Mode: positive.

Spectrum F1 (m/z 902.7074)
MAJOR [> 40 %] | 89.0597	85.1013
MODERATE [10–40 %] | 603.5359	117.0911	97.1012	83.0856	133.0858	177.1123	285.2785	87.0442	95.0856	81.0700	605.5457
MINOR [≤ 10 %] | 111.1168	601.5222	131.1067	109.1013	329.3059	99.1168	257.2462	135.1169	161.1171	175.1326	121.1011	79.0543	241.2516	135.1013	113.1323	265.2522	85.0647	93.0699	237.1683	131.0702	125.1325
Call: Low-mass fragments fit 133.0858 C6H13O3+, 131.1067 C7H15O2+, 117.0911 C6H13O2+, 111.1168 C8H15+, 109.1013 C8H13+, 99.1168 C7H15+, 97.1012 C7H13+, 95.0856 C7H11+, 89.0597 C4H9O2+, 87.0442 C4H7O2+, 85.1013 C6H13+, 83.0856 C6H11+, 81.0700 C6H9+. Commonly read as 89.0597 (polyethylene glycol unit), though other structures fit. Formula: undetermined. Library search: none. Retention 510 s.

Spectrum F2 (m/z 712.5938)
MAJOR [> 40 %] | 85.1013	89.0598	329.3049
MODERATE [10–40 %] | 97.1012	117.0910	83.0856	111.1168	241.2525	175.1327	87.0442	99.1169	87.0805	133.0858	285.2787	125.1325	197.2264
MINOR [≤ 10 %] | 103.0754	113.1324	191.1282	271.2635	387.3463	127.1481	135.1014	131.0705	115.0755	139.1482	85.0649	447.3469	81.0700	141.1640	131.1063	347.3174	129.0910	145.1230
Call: Likely formula C38H78O10 ([M+NH4]+, ion C38H82NO10+). Retention 511 s.
Fragment ions: 83.0856 = C6H11+; 85.1013 = C6H13+; 87.0442 = C4H7O2+; 87.0805 = C5H11O+; 97.1012 = C7H13+; 99.1169 = C7H15+; 103.0754 = C5H11O2+; 111.1168 = C8H15+; 113.1324 = C8H17+; 117.0910 = C6H13O2+; 125.1325 = C9H17+; 127.1481 = C9H19+; 175.1327 = C9H19O3+; 191.1282 = C9H19O4+; 197.2264 = C14H29+; 241.2525 = C16H33O+; 271.2635 = C17H35O2+; 285.2787 = C18H37O2+; 329.3049 = C20H41O3+; 387.3463 = C23H47O4+
Candidates for C38H78O10 [M+NH4]+, with the chance of each: CCCCCCCCCCCCCCOCCOCCOCCOC(C)COC(C)COC(C)COC(C)COC(C)COC(C)CO (in silico), p=0.08; CCCCCCCCCCCCCCOCC(C)OCC(C)OCC(C)OCC(C)OCC(C)OCC(C)OCCOCCOCCO, p=0.06; other, p=0.86

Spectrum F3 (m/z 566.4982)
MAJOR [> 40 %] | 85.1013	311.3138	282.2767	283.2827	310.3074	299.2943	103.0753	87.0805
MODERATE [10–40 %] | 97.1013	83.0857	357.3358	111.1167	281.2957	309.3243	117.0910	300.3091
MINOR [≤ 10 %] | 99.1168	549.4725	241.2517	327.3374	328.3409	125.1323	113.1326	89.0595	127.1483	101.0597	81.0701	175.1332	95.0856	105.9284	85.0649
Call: The ion is C31H68NO7+. This scan alone may not settle the call. Retention 512 s.

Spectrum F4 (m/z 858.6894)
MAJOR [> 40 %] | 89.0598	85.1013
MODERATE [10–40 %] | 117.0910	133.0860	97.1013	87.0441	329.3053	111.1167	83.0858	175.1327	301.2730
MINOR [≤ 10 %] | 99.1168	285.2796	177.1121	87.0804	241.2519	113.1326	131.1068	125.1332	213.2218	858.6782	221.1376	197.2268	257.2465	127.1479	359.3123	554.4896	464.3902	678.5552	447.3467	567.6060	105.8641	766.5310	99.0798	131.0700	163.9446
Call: Likely formula C45H92O13 ([M+NH4]+, ion C45H96NO13+). Retention 512 s.
Fragment ions: 83.0858 = C6H11+; 85.1013 = C6H13+; 87.0441 = C4H7O2+; 87.0804 = C5H11O+; 97.1013 = C7H13+; 99.1168 = C7H15+; 111.1167 = C8H15+; 113.1326 = C8H17+; 117.0910 = C6H13O2+; 125.1332 = C9H17+; 131.1068 = C7H15O2+; 175.1327 = C9H19O3+; 213.2218 = C14H29O+; 241.2519 = C16H33O+; 285.2796 = C18H37O2+; 301.2730 = C18H37O3+; 329.3053 = C20H41O3+; 858.6782 = precursor

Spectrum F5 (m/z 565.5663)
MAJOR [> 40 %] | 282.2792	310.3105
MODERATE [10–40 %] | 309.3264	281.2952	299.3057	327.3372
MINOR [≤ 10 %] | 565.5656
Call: [M+H]+ of C36H72N2O2; probably N-[2-(hexadecanoylamino)ethyl]octadecanamide, CCCCCCCCCCCCCCCCCC(=O)NCCNC(=O)CCCCCCCCCCCCCCC or a near isomer. Retention 513 s.
Fragment ions: 281.2952 = C18H37N2+; 282.2792 = C18H36NO+; 299.3057 = C18H39N2O+; 309.3264 = C20H41N2+; 310.3105 = C20H40NO+; 327.3372 = C20H43N2O+; 565.5656 = precursor
Candidates for C36H72N2O2 [M+H]+, with the chance of each: N-[2-(hexadecanoylamino)ethyl]octadecanamide, CCCCCCCCCCCCCCCCCC(=O)NCCNC(=O)CCCCCCCCCCCCCCC, p=0.73; other, p=0.27

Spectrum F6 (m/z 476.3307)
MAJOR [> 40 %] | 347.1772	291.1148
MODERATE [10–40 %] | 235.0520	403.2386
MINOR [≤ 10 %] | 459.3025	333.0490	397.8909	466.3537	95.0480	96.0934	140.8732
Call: [M+NH4]+ of C28H43O3P; best candidate, uncertain: bis(2,4-ditert-butylphenyl) hydrogen phosphite, CC(C)(C)c1ccc(OP(O)Oc2ccc(C(C)(C)C)cc2C(C)(C)C)c(C(C)(C)C)c1. Class: Benzene and substituted derivatives. Retention 515 s.
Fragment ions: 235.0520 = C12H12O3P+; 291.1148 = C16H20O3P+; 347.1772 = C20H28O3P+; 403.2386 = C24H36O3P+; 459.3025 = C28H44O3P+
Candidates for C28H43O3P [M+NH4]+, with the chance of each: bis(2,4-ditert-butylphenyl) hydrogen phosphite, CC(C)(C)c1ccc(OP(O)Oc2ccc(C(C)(C)C)cc2C(C)(C)C)c(C(C)(C)C)c1, p=0.55; other, p=0.45

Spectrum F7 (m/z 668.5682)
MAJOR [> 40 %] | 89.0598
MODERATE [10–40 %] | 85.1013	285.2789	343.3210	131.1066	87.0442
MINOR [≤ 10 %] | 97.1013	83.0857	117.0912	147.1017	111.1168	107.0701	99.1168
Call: Tentative composition C36H78NO9+. Retention 515 s.
Fragment ions: 83.0857 = C6H11+; 85.1013 = C6H13+; 87.0442 = C4H7O2+; 97.1013 = C7H13+; 117.0912 = C6H13O2+; 131.1066 = C7H15O2+; 285.2789 = C18H37O2+; 343.3210 = C21H43O3+

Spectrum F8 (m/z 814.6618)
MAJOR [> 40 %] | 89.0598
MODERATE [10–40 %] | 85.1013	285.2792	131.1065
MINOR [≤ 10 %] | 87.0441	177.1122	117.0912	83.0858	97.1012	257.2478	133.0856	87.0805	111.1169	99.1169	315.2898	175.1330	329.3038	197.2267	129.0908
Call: [M+NH4]+ of C43H88O12; a weak lead is CCCCCCCCCCCCCCCCCCOCCOCCOCCCCCOCCOCCOCCOCCOCCOCCOCCOCCO or something close to it. Retention 517 s.
Fragment ions: 83.0858 = C6H11+; 85.1013 = C6H13+; 87.0441 = C4H7O2+; 87.0805 = C5H11O+; 97.1012 = C7H13+; 117.0912 = C6H13O2+; 131.1065 = C7H15O2+; 257.2478 = C16H33O2+; 285.2792 = C18H37O2+

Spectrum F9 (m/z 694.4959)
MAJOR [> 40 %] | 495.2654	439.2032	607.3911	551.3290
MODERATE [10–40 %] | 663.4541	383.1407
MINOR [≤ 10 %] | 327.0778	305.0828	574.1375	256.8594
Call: Neutral losses: CH5N to 663.4541. Ranked ion formulas (unconfirmed): C43H69NO4P+ (score 0.18, explains 87%). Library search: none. Retention 518 s.

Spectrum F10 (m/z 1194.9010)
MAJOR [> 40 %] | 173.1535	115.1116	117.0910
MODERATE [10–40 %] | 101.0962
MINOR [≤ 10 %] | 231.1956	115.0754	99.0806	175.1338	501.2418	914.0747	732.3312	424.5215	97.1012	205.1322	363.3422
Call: Low-mass fragments fit 173.1535 C10H21O2+, 117.0910 C6H13O2+, 115.1116 C7H15O+, 115.0754 C6H11O2+, 101.0962 C6H13O+, 99.0806 C6H11O+. Formula: undetermined. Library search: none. Retention 518 s.

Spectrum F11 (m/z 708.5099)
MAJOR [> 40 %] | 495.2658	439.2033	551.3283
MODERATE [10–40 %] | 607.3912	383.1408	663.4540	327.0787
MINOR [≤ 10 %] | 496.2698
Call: Neutral losses: C2H7N to 663.4540. Ranked ion formulas (unconfirmed): C46H66N3O3+ (score 0.16, explains 87%). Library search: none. Retention 519 s.

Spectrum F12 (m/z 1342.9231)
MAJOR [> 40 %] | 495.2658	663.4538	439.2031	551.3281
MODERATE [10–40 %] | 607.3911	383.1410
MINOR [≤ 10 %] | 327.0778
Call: [2M+NH4]+ of C42H63O4P; best candidate, uncertain: Tris(2,4-di-tert-butylphenyl)phosphate, CC(C)(C)c1ccc(OP(=O)(Oc2ccc(C(C)(C)C)cc2C(C)(C)C)Oc2ccc(C(C)(C)C)cc2C(C)(C)C)c(C(C)(C)C)c1. This ion alone may not settle the call. Retention 519 s.
Fragment ions: 327.0778 = C18H16O4P+; 383.1410 = C22H24O4P+; 439.2031 = C26H32O4P+

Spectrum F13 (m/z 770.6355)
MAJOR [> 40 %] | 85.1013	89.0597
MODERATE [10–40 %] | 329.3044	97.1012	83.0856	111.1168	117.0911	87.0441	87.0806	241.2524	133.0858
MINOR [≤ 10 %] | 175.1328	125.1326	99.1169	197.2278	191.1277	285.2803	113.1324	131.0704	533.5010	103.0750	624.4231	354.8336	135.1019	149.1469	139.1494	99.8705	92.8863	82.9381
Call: Tentative composition C41H88NO11+. Retention 520 s.
Fragment ions: 83.0856 = C6H11+; 85.1013 = C6H13+; 87.0441 = C4H7O2+; 87.0806 = C5H11O+; 97.1012 = C7H13+; 99.1169 = C7H15+; 111.1168 = C8H15+; 113.1324 = C8H17+; 117.0911 = C6H13O2+; 125.1326 = C9H17+; 131.0704 = C6H11O3+; 175.1328 = C9H19O3+; 191.1277 = C9H19O4+; 241.2524 = C16H33O+; 329.3044 = C20H41O3+

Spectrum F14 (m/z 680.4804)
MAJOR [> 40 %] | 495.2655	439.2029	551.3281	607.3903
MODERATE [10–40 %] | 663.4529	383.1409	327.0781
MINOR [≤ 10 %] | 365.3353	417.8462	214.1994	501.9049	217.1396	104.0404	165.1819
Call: Likely Tris(2,4-di-tert-butylphenyl)phosphate, CC(C)(C)c1ccc(OP(=O)(Oc2ccc(C(C)(C)C)cc2C(C)(C)C)Oc2ccc(C(C)(C)C)cc2C(C)(C)C)c(C(C)(C)C)c1 (C42H63O4P, [M+NH4]+). Retention 522 s.
Fragment ions: 327.0781 = C18H16O4P+; 383.1409 = C22H24O4P+; 439.2029 = C26H32O4P+; 495.2655 = C30H40O4P+; 551.3281 = C34H48O4P+; 607.3903 = C38H56O4P+; 663.4529 = C42H64O4P+
Candidates for C42H63O4P [M+NH4]+, with the chance of each: Tris(2,4-di-tert-butylphenyl)phosphate, CC(C)(C)c1ccc(OP(=O)(Oc2ccc(C(C)(C)C)cc2C(C)(C)C)Oc2ccc(C(C)(C)C)cc2C(C)(C)C)c(C(C)(C)C)c1, p=0.84; other, p=0.16

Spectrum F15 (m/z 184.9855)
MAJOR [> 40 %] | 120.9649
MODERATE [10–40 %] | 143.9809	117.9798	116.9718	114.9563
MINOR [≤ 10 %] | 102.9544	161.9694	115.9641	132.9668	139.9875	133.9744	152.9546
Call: Likely inorganic or metal-containing ion. This scan alone may not settle the call. Retention 523 s.

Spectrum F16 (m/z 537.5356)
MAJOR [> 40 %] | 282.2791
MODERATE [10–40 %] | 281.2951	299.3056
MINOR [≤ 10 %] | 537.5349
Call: [M+H]+ of C34H68N2O2; probably N-[2-(hexadecanoylamino)ethyl]hexadecanamide, CCCCCCCCCCCCCCCC(=O)NCCNC(=O)CCCCCCCCCCCCCCC or a near isomer. Class: Fatty Acyls. Retention 523 s.
Fragment ions: 281.2951 = C18H37N2+; 282.2791 = C18H36NO+; 299.3056 = C18H39N2O+; 537.5349 = precursor
Candidates for C34H68N2O2 [M+H]+, with the chance of each: N-[2-(hexadecanoylamino)ethyl]hexadecanamide, CCCCCCCCCCCCCCCC(=O)NCCNC(=O)CCCCCCCCCCCCCCC, p=0.73; 2-hexyl-N-[2-(2-hexyldecanoylamino)ethyl]decanamide, CCCCCCCCC(CCCCCC)C(=O)NCCNC(=O)C(CCCCCC)CCCCCCCC, p=0.04; other, p=0.23

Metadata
Study organism: Homo sapiens
MS platform: Q Exactive
Run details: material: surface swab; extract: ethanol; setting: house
Project: Homechem LCMS data
Keywords: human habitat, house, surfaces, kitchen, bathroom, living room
